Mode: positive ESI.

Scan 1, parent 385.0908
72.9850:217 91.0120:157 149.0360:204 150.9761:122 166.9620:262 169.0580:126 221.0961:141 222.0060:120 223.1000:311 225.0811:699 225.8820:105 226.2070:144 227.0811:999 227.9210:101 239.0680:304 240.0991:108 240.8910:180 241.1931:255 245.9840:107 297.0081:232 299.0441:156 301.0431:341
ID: Reads as siloxane background ion. This scan alone may not settle the call. Retention time: 109 s.

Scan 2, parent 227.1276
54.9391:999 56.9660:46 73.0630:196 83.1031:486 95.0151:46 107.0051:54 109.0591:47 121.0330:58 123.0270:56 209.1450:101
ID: Composition C12H19O4+; not identified further. This scan alone may not settle the call. Some main peaks are unassigned, so the spectrum may be mixed. Retention time: 107 s.

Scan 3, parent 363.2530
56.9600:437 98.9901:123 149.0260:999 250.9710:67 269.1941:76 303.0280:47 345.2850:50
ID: Ion formula probably C22H35O4+. Some main peaks are unassigned, so the spectrum may be mixed. Retention time: 109 s.

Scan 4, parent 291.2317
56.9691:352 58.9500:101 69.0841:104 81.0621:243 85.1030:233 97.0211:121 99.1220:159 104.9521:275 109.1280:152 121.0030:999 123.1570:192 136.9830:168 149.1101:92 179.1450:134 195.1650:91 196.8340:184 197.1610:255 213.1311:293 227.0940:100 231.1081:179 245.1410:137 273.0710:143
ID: Ion formula probably C19H31O2+. Some main peaks are unassigned, so the spectrum may be mixed. Retention time: 106 s.

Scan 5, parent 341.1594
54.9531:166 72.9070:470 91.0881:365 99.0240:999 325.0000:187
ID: Ion formula probably C17H25O7+. Another ion of the same compound would help confirm this. Some main peaks are unassigned, so the spectrum may be mixed. Retention time: 109 s.

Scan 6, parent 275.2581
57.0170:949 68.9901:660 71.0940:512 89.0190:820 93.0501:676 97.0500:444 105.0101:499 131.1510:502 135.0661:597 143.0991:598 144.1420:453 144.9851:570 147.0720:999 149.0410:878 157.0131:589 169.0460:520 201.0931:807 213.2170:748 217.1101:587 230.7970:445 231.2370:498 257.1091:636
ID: Not annotated. Retention time: 108 s.

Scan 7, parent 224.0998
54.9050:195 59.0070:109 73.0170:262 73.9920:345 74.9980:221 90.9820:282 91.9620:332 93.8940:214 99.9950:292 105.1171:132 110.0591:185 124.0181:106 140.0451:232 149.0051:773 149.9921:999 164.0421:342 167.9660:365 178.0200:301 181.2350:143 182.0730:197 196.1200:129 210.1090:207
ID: Unknown. Retention time: 107 s.

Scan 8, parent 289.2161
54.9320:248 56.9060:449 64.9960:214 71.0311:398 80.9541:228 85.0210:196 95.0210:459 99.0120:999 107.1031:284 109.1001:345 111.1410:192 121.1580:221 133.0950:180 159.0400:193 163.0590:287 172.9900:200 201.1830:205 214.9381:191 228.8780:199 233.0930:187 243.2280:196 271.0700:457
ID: Ion formula probably C19H29O2+. Some main peaks are unassigned, so the spectrum may be mixed. Retention time: 108 s.

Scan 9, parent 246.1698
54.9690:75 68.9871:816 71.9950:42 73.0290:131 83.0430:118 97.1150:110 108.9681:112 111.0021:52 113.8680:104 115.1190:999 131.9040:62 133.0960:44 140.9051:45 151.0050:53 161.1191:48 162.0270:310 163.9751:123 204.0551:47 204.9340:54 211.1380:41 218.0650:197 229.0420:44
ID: Ion formula probably C12H24NO4+. Some main peaks are unassigned, so the spectrum may be mixed. Retention time: 109 s.

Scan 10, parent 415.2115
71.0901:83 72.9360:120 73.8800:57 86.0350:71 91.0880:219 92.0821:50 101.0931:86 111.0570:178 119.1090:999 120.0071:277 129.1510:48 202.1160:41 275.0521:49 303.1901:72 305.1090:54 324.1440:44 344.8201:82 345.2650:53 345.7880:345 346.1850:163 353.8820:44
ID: Ion formula probably C24H31O6+. This scan alone may not settle the call. Some main peaks are unassigned, so the spectrum may be mixed. Retention time: 107 s.

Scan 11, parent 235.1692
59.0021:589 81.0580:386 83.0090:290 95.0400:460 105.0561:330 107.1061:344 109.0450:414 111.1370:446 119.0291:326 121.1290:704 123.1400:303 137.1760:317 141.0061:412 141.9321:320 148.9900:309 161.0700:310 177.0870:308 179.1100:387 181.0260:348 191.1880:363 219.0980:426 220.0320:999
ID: Ion formula probably C15H23O2+. Some main peaks are unassigned, so the spectrum may be mixed. Retention time: 108 s.

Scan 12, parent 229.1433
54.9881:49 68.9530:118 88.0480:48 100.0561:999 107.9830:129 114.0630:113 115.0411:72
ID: Ion formula probably C12H21O4+. Another ion of the same compound would help confirm this. Some main peaks are unassigned, so the spectrum may be mixed. Retention time: 109 s.

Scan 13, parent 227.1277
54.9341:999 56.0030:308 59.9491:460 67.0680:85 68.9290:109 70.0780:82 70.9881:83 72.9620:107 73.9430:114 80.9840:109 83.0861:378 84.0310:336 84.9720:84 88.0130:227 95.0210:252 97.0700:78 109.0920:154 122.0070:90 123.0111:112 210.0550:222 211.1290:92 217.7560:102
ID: Ion formula probably C12H19O4+. Some main peaks are unassigned, so the spectrum may be mixed. Retention time: 108 s.

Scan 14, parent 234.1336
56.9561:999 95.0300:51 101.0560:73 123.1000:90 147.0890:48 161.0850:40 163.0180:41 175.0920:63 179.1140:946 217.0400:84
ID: Ion formula probably C10H20NO5+. Some main peaks are unassigned, so the spectrum may be mixed. Retention time: 108 s.

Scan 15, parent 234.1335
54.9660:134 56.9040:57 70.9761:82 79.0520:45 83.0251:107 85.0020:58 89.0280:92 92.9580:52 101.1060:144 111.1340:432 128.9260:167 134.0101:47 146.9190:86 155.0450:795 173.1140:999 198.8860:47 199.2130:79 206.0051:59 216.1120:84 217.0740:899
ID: Ion formula probably C10H20NO5+. This scan alone may not settle the call. Some main peaks are unassigned, so the spectrum may be mixed. Retention time: 107 s.

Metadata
Species: Homo sapiens
Acquired on: Orbitrap Eclipse
Preparation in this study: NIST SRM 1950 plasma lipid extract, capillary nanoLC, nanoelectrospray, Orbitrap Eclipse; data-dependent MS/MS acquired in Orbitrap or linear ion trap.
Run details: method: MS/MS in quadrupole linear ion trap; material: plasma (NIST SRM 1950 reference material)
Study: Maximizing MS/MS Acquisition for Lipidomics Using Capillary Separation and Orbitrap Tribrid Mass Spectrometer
